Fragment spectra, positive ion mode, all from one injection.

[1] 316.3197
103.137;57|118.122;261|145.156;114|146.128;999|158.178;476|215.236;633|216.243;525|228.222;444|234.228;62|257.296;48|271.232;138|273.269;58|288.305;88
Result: Best ion formula, uncertain: C19H42NO2+. This scan alone may not settle the call. Some main peaks are unassigned, so the spectrum may be mixed. RT = 11.3 min

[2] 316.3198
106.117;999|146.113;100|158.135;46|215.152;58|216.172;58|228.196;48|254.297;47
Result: Best ion formula, uncertain: C19H42NO2+. This scan alone may not settle the call. Some main peaks are unassigned, so the spectrum may be mixed. RT = 11.3 min

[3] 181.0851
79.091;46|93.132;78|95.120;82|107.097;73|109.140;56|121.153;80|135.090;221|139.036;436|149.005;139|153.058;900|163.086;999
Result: Best ion formula, uncertain: C10H13O3+. This scan alone may not settle the call. Some main peaks are unassigned, so the spectrum may be mixed. RT = 11.3 min

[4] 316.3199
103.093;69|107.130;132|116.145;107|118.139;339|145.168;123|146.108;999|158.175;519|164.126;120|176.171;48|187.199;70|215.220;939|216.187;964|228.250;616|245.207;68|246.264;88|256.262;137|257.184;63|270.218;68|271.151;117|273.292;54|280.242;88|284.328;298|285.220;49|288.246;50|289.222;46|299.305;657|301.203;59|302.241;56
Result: Best ion formula, uncertain: C19H42NO2+. This scan alone may not settle the call. Some main peaks are unassigned, so the spectrum may be mixed. RT = 11.3 min

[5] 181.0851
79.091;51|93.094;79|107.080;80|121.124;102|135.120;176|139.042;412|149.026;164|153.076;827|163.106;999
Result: Best ion formula, uncertain: C10H13O3+. This scan alone may not settle the call. Some main peaks are unassigned, so the spectrum may be mixed. RT = 11.3 min

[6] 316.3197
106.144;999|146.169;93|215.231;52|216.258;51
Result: Best ion formula, uncertain: C19H42NO2+. This scan alone may not settle the call. Some main peaks are unassigned, so the spectrum may be mixed. RT = 11.3 min

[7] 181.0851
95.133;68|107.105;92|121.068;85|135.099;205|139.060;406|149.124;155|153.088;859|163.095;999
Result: Best ion formula, uncertain: C10H13O3+. This scan alone may not settle the call. Some main peaks are unassigned, so the spectrum may be mixed. RT = 11.3 min

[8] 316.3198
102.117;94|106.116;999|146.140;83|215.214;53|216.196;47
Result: Best ion formula, uncertain: C19H42NO2+. This scan alone may not settle the call. Some main peaks are unassigned, so the spectrum may be mixed. RT = 11.4 min

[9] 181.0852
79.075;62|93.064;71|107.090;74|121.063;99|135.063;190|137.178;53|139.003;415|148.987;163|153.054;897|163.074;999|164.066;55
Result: Best ion formula, uncertain: C10H13O3+. This scan alone may not settle the call. RT = 11.4 min

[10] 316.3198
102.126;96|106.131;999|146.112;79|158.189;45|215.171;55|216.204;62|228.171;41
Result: Best ion formula, uncertain: C19H42NO2+. This scan alone may not settle the call. Some main peaks are unassigned, so the spectrum may be mixed. RT = 11.4 min

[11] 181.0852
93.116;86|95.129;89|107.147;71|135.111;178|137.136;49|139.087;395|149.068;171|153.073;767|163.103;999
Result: Best ion formula, uncertain: C10H13O3+. This scan alone may not settle the call. Some main peaks are unassigned, so the spectrum may be mixed. RT = 11.4 min

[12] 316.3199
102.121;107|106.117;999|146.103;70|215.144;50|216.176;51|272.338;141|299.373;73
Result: Best ion formula, uncertain: C19H42NO2+. This scan alone may not settle the call. Some main peaks are unassigned, so the spectrum may be mixed. RT = 11.4 min

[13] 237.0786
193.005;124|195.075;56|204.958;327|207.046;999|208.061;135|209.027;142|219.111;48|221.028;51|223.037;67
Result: Likely siloxane background ion. This scan alone may not settle the call. RT = 11.4 min

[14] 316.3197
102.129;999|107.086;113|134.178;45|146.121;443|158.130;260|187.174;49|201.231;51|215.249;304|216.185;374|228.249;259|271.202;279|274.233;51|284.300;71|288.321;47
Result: Best ion formula, uncertain: C19H42NO2+. This scan alone may not settle the call. Some main peaks are unassigned, so the spectrum may be mixed. RT = 11.4 min

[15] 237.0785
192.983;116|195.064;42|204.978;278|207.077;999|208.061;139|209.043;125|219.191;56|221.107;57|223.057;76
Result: Likely siloxane background ion. This scan alone may not settle the call. RT = 11.4 min

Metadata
Sample origin: Homo sapiens
Mass spectrometer: LTQ Orbitrap Velos (Thermo Scientific)
Preparation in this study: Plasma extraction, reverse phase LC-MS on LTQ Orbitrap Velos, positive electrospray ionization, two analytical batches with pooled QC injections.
Material: maternal plasma
Study: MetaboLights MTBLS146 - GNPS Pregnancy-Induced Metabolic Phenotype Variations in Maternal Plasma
Keywords: Homo sapiens
MassIVE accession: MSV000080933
